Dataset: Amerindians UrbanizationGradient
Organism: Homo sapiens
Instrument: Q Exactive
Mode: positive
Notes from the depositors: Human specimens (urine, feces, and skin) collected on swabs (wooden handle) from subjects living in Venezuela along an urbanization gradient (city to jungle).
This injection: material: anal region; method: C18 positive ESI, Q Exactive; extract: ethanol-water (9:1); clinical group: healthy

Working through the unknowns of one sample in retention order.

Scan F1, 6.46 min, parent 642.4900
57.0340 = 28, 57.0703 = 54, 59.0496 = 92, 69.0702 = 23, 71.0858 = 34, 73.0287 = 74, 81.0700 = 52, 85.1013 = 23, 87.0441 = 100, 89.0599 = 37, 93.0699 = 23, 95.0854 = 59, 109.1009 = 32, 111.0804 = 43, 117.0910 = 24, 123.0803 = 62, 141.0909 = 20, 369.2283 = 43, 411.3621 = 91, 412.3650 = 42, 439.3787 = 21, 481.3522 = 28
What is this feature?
Tentative composition C34H69NNaO8+. Another ion of the same compound would help confirm this. Confidence 0.64.
Annotated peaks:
481.3522 = C26H50NaO6+
439.3787 = C27H51O4+
141.0909 = C8H13O2+
117.0910 = C6H13O2+
111.0804 = C7H11O+
109.1009 = C8H13+
95.0854 = C7H11+
93.0699 = C7H9+
87.0441 = C4H7O2+
85.1013 = C6H13+
81.0700 = C6H9+
73.0287 = C3H5O2+
71.0858 = C5H11+
69.0702 = C5H9+
59.0496 = C3H7O+
57.0703 = C4H9+
57.0340 = C3H5O+

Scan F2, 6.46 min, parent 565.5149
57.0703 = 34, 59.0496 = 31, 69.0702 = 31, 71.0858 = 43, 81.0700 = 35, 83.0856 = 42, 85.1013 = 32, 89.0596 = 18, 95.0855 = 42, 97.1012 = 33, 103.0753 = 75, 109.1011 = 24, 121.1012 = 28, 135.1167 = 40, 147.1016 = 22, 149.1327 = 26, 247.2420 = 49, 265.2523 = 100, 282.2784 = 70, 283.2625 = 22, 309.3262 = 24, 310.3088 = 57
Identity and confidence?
Tentative composition C36H69O4+. Class: Fatty Acyls. A better scan would help confirm this. Confidence 0.86.
Annotated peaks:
283.2625 = C18H35O2+
265.2523 = C18H33O+
247.2420 = C18H31+
149.1327 = C11H17+
147.1016 = C7H15O3+
135.1167 = C10H15+
109.1011 = C8H13+
103.0753 = C5H11O2+
97.1012 = C7H13+
95.0855 = C7H11+
85.1013 = C6H13+
83.0856 = C6H11+
81.0700 = C6H9+
71.0858 = C5H11+
69.0702 = C5H9+
59.0496 = C3H7O+
57.0703 = C4H9+

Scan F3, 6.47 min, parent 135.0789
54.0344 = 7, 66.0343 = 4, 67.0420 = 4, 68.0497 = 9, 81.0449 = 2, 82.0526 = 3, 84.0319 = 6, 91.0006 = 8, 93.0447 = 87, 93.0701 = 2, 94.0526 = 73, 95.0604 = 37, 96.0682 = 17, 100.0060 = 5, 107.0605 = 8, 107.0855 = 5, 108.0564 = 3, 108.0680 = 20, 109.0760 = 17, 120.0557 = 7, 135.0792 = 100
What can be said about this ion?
Mass differences fit HCN to 108.0680. Small ions: 107.0855 C8H11+, 107.0605 C6H7N2+, 95.0604 C5H7N2+, 93.0447 C5H5N2+, 68.0497 C4H6N+. No confident formula. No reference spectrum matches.

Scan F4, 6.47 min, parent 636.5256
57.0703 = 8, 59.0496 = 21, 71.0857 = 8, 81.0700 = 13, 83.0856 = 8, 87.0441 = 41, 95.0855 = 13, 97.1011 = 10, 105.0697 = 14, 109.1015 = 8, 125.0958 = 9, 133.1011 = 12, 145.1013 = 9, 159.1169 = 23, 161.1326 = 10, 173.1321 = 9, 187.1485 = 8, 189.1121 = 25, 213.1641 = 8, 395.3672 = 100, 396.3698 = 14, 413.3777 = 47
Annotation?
Small ions: 173.1321 C13H17+, 161.1326 C12H17+, 159.1169 C12H15+, 145.1013 C11H13+, 109.1015 C8H13+, 105.0697 C8H9+, 97.1011 C7H13+, 95.0855 C7H11+, 87.0441 C4H7O2+, 83.0856 C6H11+, 81.0700 C6H9+, 71.0857 C5H11+, 59.0496 C3H7O+, 57.0703 C4H9+. No confident formula. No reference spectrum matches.

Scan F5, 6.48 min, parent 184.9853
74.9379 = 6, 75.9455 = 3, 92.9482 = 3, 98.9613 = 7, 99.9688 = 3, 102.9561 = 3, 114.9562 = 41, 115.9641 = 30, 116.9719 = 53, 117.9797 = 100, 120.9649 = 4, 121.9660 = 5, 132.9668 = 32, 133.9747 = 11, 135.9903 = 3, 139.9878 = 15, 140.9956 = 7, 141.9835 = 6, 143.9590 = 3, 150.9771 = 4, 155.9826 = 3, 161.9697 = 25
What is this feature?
Reads as inorganic or metal-containing ion. Confidence 0.80.

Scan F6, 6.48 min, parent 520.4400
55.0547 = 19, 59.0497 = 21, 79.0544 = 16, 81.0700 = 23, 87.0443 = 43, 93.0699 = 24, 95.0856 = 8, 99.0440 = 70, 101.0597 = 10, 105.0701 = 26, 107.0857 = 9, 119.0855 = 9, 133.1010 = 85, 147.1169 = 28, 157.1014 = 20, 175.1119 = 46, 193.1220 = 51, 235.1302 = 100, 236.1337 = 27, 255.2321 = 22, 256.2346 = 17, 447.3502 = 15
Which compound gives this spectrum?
Small ions: 157.1014 C12H13+, 147.1169 C11H15+, 119.0855 C9H11+, 107.0857 C8H11+, 105.0701 C8H9+, 95.0856 C7H11+, 93.0699 C7H9+, 87.0443 C4H7O2+, 81.0700 C6H9+, 79.0544 C6H7+, 59.0497 C3H7O+, 55.0547 C4H7+. No confident formula. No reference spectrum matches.

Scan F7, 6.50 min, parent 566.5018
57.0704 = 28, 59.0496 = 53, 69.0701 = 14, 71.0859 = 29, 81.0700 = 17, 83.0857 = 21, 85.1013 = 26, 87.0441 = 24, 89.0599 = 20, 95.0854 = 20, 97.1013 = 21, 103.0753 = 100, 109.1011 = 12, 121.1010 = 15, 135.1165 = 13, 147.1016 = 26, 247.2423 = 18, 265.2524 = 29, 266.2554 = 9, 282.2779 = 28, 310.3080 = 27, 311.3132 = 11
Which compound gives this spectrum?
Tentative composition C31H68NO7+. Confidence 0.57.
Annotated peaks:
282.2779 = C18H36NO+
265.2524 = C18H33O+
247.2423 = C18H31+
147.1016 = C7H15O3+
135.1165 = C10H15+
109.1011 = C8H13+
103.0753 = C5H11O2+
97.1013 = C7H13+
95.0854 = C7H11+
87.0441 = C4H7O2+
85.1013 = C6H13+
83.0857 = C6H11+
81.0700 = C6H9+
71.0859 = C5H11+
69.0701 = C5H9+
59.0496 = C3H7O+
57.0704 = C4H9+

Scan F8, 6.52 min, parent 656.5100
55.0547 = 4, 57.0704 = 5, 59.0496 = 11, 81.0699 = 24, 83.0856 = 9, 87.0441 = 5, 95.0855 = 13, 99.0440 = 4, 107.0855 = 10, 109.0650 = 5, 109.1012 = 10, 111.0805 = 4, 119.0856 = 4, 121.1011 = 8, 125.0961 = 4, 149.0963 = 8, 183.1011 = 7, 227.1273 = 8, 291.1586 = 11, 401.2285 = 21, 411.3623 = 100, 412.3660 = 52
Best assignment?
Composition C37H70NO8+; not identified further. A better scan would help confirm this.

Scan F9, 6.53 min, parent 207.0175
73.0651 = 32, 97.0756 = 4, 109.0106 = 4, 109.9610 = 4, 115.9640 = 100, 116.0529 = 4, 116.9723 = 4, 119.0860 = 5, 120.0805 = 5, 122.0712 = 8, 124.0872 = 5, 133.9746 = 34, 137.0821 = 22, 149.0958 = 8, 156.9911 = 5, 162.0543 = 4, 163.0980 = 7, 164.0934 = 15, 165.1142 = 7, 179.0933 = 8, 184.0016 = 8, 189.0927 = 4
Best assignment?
Reads as inorganic or metal-containing ion. A better scan would help confirm this. Confidence 0.78.

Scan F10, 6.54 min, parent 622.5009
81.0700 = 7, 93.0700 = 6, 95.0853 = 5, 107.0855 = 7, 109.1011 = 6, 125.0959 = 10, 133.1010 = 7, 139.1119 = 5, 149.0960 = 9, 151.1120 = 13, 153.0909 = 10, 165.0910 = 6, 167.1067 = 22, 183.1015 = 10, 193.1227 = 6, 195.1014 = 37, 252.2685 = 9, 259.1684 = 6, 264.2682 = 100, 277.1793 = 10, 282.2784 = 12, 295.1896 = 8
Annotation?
Tentative composition C37H68NO6+. Another ion of the same compound would help confirm this. Confidence 0.59.
Annotated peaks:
295.1896 = C17H27O4+
282.2784 = C18H36NO+
277.1793 = C17H25O3+
264.2682 = C18H34N+
259.1684 = C17H23O2+
252.2685 = C17H34N+
195.1014 = C11H15O3+
193.1227 = C12H17O2+
183.1015 = C10H15O3+
167.1067 = C10H15O2+
165.0910 = C10H13O2+
153.0909 = C9H13O2+
151.1120 = C10H15O+
149.0960 = C10H13O+
139.1119 = C9H15O+
109.1011 = C8H13+
107.0855 = C8H11+
95.0853 = C7H11+
93.0700 = C7H9+
81.0700 = C6H9+

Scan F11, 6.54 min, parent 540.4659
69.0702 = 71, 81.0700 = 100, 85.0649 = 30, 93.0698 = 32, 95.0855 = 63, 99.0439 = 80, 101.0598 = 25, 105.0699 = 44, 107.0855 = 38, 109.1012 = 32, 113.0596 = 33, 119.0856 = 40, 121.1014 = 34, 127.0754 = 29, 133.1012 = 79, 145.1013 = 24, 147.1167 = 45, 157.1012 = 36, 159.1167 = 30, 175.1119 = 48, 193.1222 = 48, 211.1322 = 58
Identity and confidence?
Small ions: 159.1167 C12H15+, 157.1012 C12H13+, 147.1167 C11H15+, 145.1013 C11H13+, 119.0856 C9H11+, 109.1012 C8H13+, 107.0855 C8H11+, 105.0699 C8H9+, 95.0855 C7H11+, 93.0698 C7H9+, 85.0649 C5H9O+, 81.0700 C6H9+, 69.0702 C5H9+. No confident formula. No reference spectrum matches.

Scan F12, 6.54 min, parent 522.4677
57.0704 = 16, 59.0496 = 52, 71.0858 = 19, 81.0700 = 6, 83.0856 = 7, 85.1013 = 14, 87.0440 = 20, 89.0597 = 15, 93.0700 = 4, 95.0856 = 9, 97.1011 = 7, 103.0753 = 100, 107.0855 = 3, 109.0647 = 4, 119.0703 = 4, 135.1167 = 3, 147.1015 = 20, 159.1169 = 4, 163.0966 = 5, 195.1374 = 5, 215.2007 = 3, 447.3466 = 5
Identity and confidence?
Small ions: 97.1011 C7H13+, 95.0856 C7H11+, 89.0597 C4H9O2+, 87.0440 C4H7O2+, 85.1013 C6H13+, 83.0856 C6H11+, 81.0700 C6H9+, 71.0858 C5H11+, 59.0496 C3H7O+, 57.0704 C4H9+. Commonly read as 89.0597 (polyethylene glycol unit), though other structures fit. No confident formula. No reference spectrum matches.

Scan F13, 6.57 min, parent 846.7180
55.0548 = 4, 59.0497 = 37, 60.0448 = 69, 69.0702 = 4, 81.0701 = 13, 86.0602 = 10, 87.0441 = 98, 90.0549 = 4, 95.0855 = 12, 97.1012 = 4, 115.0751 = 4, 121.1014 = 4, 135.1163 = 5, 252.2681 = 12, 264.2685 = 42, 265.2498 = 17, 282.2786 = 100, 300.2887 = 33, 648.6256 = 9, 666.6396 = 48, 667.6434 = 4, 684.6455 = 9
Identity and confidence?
Small ions: 95.0855 C7H11+, 87.0441 C4H7O2+, 86.0602 C4H8NO+, 81.0701 C6H9+, 60.0448 C2H6NO+, 59.0497 C3H7O+. No confident formula. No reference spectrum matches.

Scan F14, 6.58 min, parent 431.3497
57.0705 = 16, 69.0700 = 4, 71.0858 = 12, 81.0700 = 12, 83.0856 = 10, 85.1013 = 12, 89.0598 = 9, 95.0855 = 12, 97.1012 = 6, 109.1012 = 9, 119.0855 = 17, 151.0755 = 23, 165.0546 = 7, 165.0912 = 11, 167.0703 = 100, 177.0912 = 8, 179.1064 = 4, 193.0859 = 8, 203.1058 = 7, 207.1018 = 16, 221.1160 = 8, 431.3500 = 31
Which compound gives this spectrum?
Ion C28H47O3+, likely [M+H]+ of C28H46O3; structure open. Confidence 0.74.
Chance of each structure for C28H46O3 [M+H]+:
CC(=CCC1=C(O)C(C)=C(C)C(=O)C1=O)CCCC(C)CCCC(C)CCCC(C)C 0.25
CC1=C(C)C2=C(CCC(C)(CCCC(C)CCCC(C)CCCC(C)C)O2)C(=O)C1=O 0.19
2-hexadecyl-2,7,8-trimethyl-3,4-dihydrochromene-5,6-dione, CCCCCCCCCCCCCCCCC1(C)CCC2=C(O1)C(C)=C(C)C(=O)C2=O 0.03
something else 0.53
Annotated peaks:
431.3500 = precursor
221.1160 = C13H17O3+
207.1018 = C12H15O3+
203.1058 = C13H15O2+
193.0859 = C11H13O3+
179.1064 = C11H15O2+
177.0912 = C11H13O2+
167.0703 = C9H11O3+
165.0912 = C10H13O2+
165.0546 = C9H9O3+
151.0755 = C9H11O2+
119.0855 = C9H11+
109.1012 = C8H13+
97.1012 = C7H13+
95.0855 = C7H11+
85.1013 = C6H13+
83.0856 = C6H11+
81.0700 = C6H9+
71.0858 = C5H11+
69.0700 = C5H9+
57.0705 = C4H9+

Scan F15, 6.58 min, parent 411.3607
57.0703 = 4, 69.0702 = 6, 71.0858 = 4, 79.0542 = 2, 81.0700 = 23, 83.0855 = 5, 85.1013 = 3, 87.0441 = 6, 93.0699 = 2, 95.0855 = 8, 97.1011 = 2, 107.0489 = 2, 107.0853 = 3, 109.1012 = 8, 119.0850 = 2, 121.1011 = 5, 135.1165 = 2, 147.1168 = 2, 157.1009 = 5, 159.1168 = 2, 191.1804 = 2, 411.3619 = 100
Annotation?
Ion C29H47O+, likely [M+H]+ of C29H46O; structure open. Class: Steroids and steroid derivatives. Confidence 0.79.
Chance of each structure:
Stigmasta-3,5-dien-7-one, CCC(CCC(C)C1CCC2C3C(=O)C=C4C=CCCC4(C)C3CCC12C)C(C)C as [M+H]+ 0.32
CCC(CCC(C)C1CCC2C3C(=O)C=C4CC(O)CCC4(C)C3CCC12C)C(C)C as [M+H-H2O]+ 0.06
Stigmasta-4,6-dien-3-one, CCC(CCC(C)C1CCC2C3C=CC4=CC(=O)CCC4(C)C3CCC12C)C(C)C as [M+H]+ 0.04
something else 0.58
Annotated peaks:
411.3619 = precursor
191.1804 = C14H23+
159.1168 = C12H15+
157.1009 = C12H13+
147.1168 = C11H15+
135.1165 = C10H15+
119.0850 = C9H11+
109.1012 = C8H13+
107.0853 = C8H11+
107.0489 = C7H7O+
97.1011 = C7H13+
95.0855 = C7H11+
93.0699 = C7H9+
85.1013 = C6H13+
83.0855 = C6H11+
81.0700 = C6H9+
79.0542 = C6H7+
71.0858 = C5H11+
69.0702 = C5H9+
57.0703 = C4H9+

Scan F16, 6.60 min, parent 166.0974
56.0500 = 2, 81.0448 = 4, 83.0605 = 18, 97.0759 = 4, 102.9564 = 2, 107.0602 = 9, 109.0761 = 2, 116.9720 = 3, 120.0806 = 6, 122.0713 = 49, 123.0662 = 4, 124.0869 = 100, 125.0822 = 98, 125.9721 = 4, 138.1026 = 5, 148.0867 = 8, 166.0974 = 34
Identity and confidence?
Ion C8H12N3O+, likely [M+H]+ of C8H11N3O; structure open. Confidence 0.87.
Chance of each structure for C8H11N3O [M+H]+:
N-[(2-methylpyrimidin-4-yl)methyl]acetamide, CC(=O)NCc1ccnc(C)n1 0.05
CC(=O)Cc1cnc(C)nc1N (in silico) 0.05
Cc1ncc(CCC=O)c(N)n1 (in silico) 0.03
something else 0.87
Annotated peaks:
166.0974 = precursor
148.0867 = C8H10N3+ (loss of H2O)
138.1026 = C7H12N3+ (loss of CO)
124.0869 = C6H10N3+ (loss of C2H2O)
122.0713 = C6H8N3+ (loss of C2H4O)
107.0602 = C6H7N2+ (loss of C2H5NO)
97.0759 = C5H9N2+ (loss of C3H3NO)
83.0605 = C4H7N2+ (loss of C4H5NO)

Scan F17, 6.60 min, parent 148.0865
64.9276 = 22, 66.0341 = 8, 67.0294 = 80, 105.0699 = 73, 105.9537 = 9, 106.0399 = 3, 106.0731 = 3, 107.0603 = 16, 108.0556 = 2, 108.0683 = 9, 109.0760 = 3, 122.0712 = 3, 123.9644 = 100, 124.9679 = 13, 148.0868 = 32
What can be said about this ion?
Tentative composition C8H10N3+.

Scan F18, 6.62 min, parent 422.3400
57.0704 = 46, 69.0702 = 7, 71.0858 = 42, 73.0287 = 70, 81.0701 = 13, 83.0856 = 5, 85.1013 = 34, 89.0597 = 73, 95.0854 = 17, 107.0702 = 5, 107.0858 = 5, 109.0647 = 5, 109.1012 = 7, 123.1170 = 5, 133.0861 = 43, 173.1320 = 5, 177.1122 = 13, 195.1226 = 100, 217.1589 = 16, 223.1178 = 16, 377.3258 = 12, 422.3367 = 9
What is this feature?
Small ions: 109.1012 C8H13+, 107.0702 C4H11O3+, 95.0854 C7H11+, 89.0597 C4H9O2+, 85.1013 C6H13+, 81.0701 C6H9+, 73.0287 C3H5O2+, 71.0858 C5H11+, 69.0702 C5H9+, 57.0704 C4H9+. Commonly read as 89.0597 (polyethylene glycol unit), though other structures fit. No confident formula. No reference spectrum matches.

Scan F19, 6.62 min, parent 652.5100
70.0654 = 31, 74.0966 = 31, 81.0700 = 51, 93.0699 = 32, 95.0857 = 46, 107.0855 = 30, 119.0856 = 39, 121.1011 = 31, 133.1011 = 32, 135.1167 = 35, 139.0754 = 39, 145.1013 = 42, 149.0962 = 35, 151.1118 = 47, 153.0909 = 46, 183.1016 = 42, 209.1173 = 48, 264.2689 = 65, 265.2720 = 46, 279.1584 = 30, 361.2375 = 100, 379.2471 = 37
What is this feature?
Tentative composition C38H70NO7+. Confidence 0.72.
Annotated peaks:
379.2471 = C22H35O5+
279.1584 = C16H23O4+
264.2689 = C18H34N+
209.1173 = C12H17O3+
183.1016 = C10H15O3+
153.0909 = C9H13O2+
151.1118 = C10H15O+
149.0962 = C10H13O+
145.1013 = C11H13+
139.0754 = C8H11O2+
135.1167 = C10H15+
119.0856 = C9H11+
107.0855 = C8H11+
95.0857 = C7H11+
93.0699 = C7H9+
81.0700 = C6H9+

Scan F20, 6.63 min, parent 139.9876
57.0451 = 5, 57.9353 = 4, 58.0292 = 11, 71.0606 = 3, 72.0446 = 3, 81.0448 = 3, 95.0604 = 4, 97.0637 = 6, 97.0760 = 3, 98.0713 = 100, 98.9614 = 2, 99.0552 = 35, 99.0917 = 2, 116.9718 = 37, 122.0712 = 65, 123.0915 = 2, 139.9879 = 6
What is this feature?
Reads as inorganic or metal-containing ion. A better scan would help confirm this. Confidence 0.78.

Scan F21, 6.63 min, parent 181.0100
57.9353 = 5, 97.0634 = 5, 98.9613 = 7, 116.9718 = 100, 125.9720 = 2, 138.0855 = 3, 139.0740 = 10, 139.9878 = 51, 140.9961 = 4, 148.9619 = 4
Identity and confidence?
Reads as inorganic or metal-containing ion. A better scan would help confirm this. Confidence 0.78.

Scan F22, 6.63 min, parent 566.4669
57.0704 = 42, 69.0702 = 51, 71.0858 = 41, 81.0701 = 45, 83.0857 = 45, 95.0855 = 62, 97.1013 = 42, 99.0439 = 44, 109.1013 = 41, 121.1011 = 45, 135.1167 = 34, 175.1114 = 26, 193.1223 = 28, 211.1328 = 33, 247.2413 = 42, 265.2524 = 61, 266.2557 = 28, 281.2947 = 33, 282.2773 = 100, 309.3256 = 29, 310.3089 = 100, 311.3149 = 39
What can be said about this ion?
Small ions: 135.1167 C10H15+, 109.1013 C8H13+, 97.1013 C7H13+, 95.0855 C7H11+, 83.0857 C6H11+, 81.0701 C6H9+, 71.0858 C5H11+, 69.0702 C5H9+, 57.0704 C4H9+. No confident formula. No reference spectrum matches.
